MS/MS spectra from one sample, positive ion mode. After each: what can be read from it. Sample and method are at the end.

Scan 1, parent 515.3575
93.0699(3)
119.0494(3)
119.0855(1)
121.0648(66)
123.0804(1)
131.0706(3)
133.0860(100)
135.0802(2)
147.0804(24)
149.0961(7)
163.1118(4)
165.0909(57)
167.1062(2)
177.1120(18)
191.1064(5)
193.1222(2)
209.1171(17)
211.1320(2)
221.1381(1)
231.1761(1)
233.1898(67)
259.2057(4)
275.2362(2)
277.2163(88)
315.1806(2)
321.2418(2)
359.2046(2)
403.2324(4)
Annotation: Tentatively CC(C)(C)CC(C)(C)c1ccc(OCCOCCOCCOCCOCCOCCOCCO)cc1 (C28H50O8, [M+H]+). Class: Benzene and substituted derivatives. (p = 0.67). RT 14.6 min.
Peaks:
  403.2324 C20H35O8+
  277.2163 C18H29O2+
  259.2057 C18H27O+
  233.1898 C16H25O+
  209.1171 C12H17O3+
  191.1064 C12H15O2+
  165.0909 C10H13O2+
  149.0961 C10H13O+
  147.0804 C10H11O+
  121.0648 C8H9O+
Candidates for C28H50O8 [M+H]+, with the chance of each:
  0.67 CC(C)(C)CC(C)(C)c1ccc(OCCOCCOCCOCCOCCOCCOCCO)cc1
  0.03 CCCCCCCCc1ccc(OCCOCCOCCOCCOCCOCCOCCO)cc1
  0.30 none of these

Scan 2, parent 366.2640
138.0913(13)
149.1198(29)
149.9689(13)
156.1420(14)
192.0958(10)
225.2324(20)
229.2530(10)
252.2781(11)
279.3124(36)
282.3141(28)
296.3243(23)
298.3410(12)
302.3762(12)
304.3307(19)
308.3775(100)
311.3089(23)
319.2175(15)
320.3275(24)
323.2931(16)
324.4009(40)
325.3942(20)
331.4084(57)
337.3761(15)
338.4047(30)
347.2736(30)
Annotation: Tentative composition C21H36NO4+. A better scan would help confirm this. Some main peaks are unassigned, so the spectrum may be mixed. RT 14.6 min.

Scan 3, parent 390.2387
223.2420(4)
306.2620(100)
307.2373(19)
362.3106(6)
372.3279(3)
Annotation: Tentative composition C21H32N3O4+. This ion alone may not settle the call. Some main peaks are unassigned, so the spectrum may be mixed. RT 14.6 min.

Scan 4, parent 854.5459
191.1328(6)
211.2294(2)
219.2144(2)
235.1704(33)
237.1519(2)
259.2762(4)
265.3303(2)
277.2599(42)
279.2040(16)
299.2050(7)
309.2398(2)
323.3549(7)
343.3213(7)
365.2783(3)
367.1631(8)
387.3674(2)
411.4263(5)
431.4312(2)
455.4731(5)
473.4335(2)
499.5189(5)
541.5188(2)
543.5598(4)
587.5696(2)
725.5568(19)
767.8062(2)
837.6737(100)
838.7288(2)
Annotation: Composition C42H80NO16+; not identified further. A better scan would help confirm this. Some main peaks are unassigned, so the spectrum may be mixed. RT 14.7 min.

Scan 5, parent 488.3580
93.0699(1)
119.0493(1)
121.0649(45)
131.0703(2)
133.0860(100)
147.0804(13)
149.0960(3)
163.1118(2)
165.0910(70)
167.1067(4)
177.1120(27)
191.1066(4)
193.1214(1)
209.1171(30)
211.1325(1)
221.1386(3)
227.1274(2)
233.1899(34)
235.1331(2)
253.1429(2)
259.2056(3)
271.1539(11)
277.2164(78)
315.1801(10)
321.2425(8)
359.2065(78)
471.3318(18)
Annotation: Likely CC(C)(C)CC(C)(C)c1ccc(OCCOCCOCCOCCOCCOCCO)cc1 (C26H46O7, [M+NH4]+). Class: Benzene and substituted derivatives. (p = 0.73). RT 14.7 min.
Peaks:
  471.3318 C26H47O7+
  359.2065 C18H31O7+ from *c1ccc(OCCOCCOCCOCCOCCOCCO)cc1
  315.1801 C16H27O6+
  271.1539 C14H23O5+
  233.1899 C16H25O+ from *CCOc1ccc(C(C)(C)CC(C)(C)C)cc1
  209.1171 C12H17O3+
  165.0910 C10H13O2+
  147.0804 C10H11O+
  121.0649 C8H9O+
Candidates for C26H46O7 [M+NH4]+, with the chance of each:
  0.73 CC(C)(C)CC(C)(C)c1ccc(OCCOCCOCCOCCOCCOCCO)cc1
  0.27 none of these

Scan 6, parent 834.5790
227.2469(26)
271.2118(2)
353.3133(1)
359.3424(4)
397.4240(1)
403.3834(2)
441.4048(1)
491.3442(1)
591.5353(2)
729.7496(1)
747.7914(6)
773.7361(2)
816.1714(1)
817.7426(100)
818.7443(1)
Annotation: Tentative composition C40H84NO16+. A better scan would help confirm this. Some main peaks are unassigned, so the spectrum may be mixed. RT 14.9 min.

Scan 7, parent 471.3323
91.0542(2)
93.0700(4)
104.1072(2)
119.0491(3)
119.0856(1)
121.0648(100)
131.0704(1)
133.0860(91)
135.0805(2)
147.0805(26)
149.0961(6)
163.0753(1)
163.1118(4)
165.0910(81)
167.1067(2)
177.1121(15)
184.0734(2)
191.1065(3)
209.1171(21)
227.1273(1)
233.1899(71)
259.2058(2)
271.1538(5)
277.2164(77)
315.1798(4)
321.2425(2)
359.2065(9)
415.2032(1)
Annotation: Tentatively CC(C)(C)CC(C)(C)c1ccc(OCCOCCOCCOCCOCCOCCO)cc1 (C26H46O7, [M+H]+). Class: Benzene and substituted derivatives. (p = 0.67). RT 14.9 min.
Peaks:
  359.2065 C18H31O7+
  277.2164 C18H29O2+
  271.1538 C14H23O5+
  233.1899 C16H25O+
  209.1171 C12H17O3+
  165.0910 C10H13O2+
  149.0961 C10H13O+
  147.0805 C10H11O+
  121.0648 C8H9O+
  93.0700 C7H9+
Candidates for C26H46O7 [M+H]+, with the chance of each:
  0.67 CC(C)(C)CC(C)(C)c1ccc(OCCOCCOCCOCCOCCOCCO)cc1
  0.33 none of these

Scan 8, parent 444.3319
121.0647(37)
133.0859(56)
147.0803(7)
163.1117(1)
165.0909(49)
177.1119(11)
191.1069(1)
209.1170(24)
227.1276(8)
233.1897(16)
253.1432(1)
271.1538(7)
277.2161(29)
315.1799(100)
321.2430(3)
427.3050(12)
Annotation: Likely CC(C)(C)CC(C)(C)c1ccc(OCCOCCOCCOCCOCCO)cc1 (C24H42O6, [M+NH4]+). Class: Benzene and substituted derivatives. (p = 0.71). RT 15.0 min.
Peaks:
  427.3050 C24H43O6+
  315.1799 C16H27O6+ from *c1ccc(OCCOCCOCCOCCOCCO)cc1
  271.1538 C14H23O5+
  233.1897 C16H25O+ from *CCOc1ccc(C(C)(C)CC(C)(C)C)cc1
  227.1276 C12H19O4+
  209.1170 C12H17O3+
  165.0909 C10H13O2+
  147.0803 C10H11O+
  121.0647 C8H9O+
Candidates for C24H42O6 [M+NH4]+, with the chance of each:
  0.71 CC(C)(C)CC(C)(C)c1ccc(OCCOCCOCCOCCOCCO)cc1
  0.04 CCCCCC(C)(C)c1ccc(OCCOCCOCCOCCOCCO)cc1
  0.25 none of these

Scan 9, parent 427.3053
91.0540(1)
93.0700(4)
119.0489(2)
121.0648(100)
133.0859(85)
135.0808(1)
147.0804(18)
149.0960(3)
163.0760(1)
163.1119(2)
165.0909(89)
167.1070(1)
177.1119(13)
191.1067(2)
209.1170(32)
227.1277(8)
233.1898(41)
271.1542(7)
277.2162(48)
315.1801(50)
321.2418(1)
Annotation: Tentatively CC(C)(C)CC(C)(C)c1ccc(OCCOCCOCCOCCOCCO)cc1 (C24H42O6, [M+H]+). Class: Benzene and substituted derivatives. (p = 0.69). RT 15.1 min.
Peaks:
  315.1801 C16H27O6+
  277.2162 C18H29O2+
  271.1542 C14H23O5+
  233.1898 C16H25O+
  227.1277 C12H19O4+
  209.1170 C12H17O3+
  165.0909 C10H13O2+
  147.0804 C10H11O+
  121.0648 C8H9O+
Candidates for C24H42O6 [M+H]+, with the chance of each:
  0.69 CC(C)(C)CC(C)(C)c1ccc(OCCOCCOCCOCCOCCO)cc1
  0.04 CCCCCC(C)(C)c1ccc(OCCOCCOCCOCCOCCO)cc1
  0.27 none of these

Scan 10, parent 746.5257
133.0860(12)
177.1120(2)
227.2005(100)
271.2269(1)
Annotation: Tentatively CCCCCCCCCCCC(=O)OCCOCCOCCOCCOCCOCCOCCOCCOCCOCCOCCOCCO or a related isomer (C36H72O14, [M+NH4]+). Class: Fatty Acyls. (p = 0.51). RT 15.1 min.
Peaks:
  227.2005 C14H27O2+
  133.0860 C6H13O3+
Candidates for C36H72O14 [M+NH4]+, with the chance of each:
  0.51 CCCCCCCCCCCC(=O)OCCOCCOCCOCCOCCOCCOCCOCCOCCOCCOCCOCCO
  0.49 none of these

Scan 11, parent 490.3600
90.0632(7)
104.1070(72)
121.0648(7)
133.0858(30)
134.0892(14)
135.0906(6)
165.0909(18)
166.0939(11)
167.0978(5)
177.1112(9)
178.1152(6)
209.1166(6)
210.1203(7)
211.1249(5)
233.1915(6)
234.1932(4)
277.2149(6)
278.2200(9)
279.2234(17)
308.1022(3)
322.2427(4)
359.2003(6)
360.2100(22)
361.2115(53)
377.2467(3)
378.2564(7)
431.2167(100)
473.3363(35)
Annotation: Precursor loses NH3 to 473.3363. Low-mass fragments fit 104.1070 C5H14NO+. Commonly read as 104.1070 (choline), though other structures fit. Formula: undetermined. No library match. RT 15.2 min.

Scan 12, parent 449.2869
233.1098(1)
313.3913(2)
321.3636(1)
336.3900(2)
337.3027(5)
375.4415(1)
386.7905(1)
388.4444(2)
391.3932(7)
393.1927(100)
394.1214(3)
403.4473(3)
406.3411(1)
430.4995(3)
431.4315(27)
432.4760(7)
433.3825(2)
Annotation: Composition C24H42NaO6+; not identified further. This ion alone may not settle the call. RT 15.2 min.

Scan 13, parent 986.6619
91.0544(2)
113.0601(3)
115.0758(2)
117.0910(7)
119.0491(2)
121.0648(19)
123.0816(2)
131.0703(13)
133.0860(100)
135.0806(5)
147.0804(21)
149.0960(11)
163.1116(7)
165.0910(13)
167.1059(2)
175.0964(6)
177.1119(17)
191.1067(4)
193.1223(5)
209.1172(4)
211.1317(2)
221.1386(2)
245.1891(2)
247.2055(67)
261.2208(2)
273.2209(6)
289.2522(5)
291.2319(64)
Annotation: Tentatively CCCCCCCCCc1ccc(OCCOCCOCCOCCOCCOCCOCCOCCOCCOCCOCCOCCOCCOCCOCCOCCOCCO)cc1 (C49H92O18, [M+NH4]+). (p = 0.60). RT 15.2 min.
Peaks:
  291.2319 C19H31O2+
  289.2522 C20H33O+
  273.2209 C19H29O+
  247.2055 C17H27O+
  193.1223 C12H17O2+
  191.1067 C12H15O2+
  177.1119 C8H17O4+
  175.0964 C8H15O4+
  165.0910 C10H13O2+
  163.1116 C11H15O+
  149.0960 C10H13O+
  147.0804 C10H11O+
  135.0806 C9H11O+
  133.0860 C6H13O3+
  131.0703 C6H11O3+
  121.0648 C8H9O+
  117.0910 C6H13O2+
Candidates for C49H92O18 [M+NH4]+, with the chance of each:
  0.60 CCCCCCCCCc1ccc(OCCOCCOCCOCCOCCOCCOCCOCCOCCOCCOCCOCCOCCOCCOCCOCCOCCO)cc1
  0.40 none of these

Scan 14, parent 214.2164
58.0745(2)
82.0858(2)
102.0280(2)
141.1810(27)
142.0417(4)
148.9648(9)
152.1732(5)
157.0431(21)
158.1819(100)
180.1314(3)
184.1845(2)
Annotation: Tentative composition C13H28NO+. A better scan would help confirm this. Some main peaks are unassigned, so the spectrum may be mixed. RT 15.2 min.

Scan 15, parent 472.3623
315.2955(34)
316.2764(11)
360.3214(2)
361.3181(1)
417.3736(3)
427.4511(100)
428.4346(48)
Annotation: Tentative composition C26H50NO6+. A better scan would help confirm this. Some main peaks are unassigned, so the spectrum may be mixed. RT 15.2 min.

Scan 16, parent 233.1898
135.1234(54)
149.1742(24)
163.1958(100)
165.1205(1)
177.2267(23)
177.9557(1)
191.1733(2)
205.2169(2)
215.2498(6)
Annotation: Composition C16H25O+; not identified further. A better scan would help confirm this. Some main peaks are unassigned, so the spectrum may be mixed. RT 15.3 min.

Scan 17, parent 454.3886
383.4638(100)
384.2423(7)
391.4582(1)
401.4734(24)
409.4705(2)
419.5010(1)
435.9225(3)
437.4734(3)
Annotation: Composition C27H52NO4+; not identified further. A better scan would help confirm this. Some main peaks are unassigned, so the spectrum may be mixed. RT 15.3 min.

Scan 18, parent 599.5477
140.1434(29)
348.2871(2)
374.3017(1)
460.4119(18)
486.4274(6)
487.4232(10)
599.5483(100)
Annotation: Likely formula C35H66N8 ([M+H]+, ion C35H67N8+). Class: Organonitrogen compounds. (p = 0.88). RT 15.3 min.
Peaks:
  599.5483 C35H67N8+ precursor
  487.4232 C27H51N8+
  486.4274 C28H52N7+
  460.4119 C26H50N7+
  348.2871 C18H34N7+
  140.1434 C9H18N+
Candidates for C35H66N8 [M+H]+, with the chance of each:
  0.25 CC(C)(C)CC(C)(C)Nc1nc2nc(n1)N(C1CC(C)(C)NC(C)(C)C1)CCCCCCN2C1CC(C)(C)NC(C)(C)C1
  0.06 Cc1nc(NC2CCCCC2)nc(N(CCCCCCN(C)C2CC(C)(C)NC(C)(C)C2)C2CC(C)(C)NC(C)(C)C2)n1
  0.69 none of these

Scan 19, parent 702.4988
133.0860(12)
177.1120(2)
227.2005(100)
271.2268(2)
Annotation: [M+NH4]+ of C34H68O13; probably CCCCCCCCCCCC(=O)OCCOCCOCCOCCOCCOCCOCCOCCOCCOCCOCCO or a near isomer. Class: Fatty Acyls. (p = 0.75). RT 15.3 min.
Peaks:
  227.2005 C14H27O2+
  133.0860 C6H13O3+
Candidates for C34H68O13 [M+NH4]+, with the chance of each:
  0.75 CCCCCCCCCCCC(=O)OCCOCCOCCOCCOCCOCCOCCOCCOCCOCCOCCO
  0.25 none of these

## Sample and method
Source: Homo sapiens
Instrument: LTQ Orbitrap Velos
Study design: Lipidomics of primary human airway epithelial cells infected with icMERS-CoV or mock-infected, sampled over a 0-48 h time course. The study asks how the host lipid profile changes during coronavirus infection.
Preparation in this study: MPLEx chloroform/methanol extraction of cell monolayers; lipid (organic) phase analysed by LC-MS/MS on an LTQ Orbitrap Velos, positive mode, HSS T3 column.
This injection: material: primary human airway epithelial cells; treatment: mock infection; method: lipidomics LC-MS/MS positive mode, HSS T3 column, LTQ Orbitrap Velos; time: 24 h
Dataset: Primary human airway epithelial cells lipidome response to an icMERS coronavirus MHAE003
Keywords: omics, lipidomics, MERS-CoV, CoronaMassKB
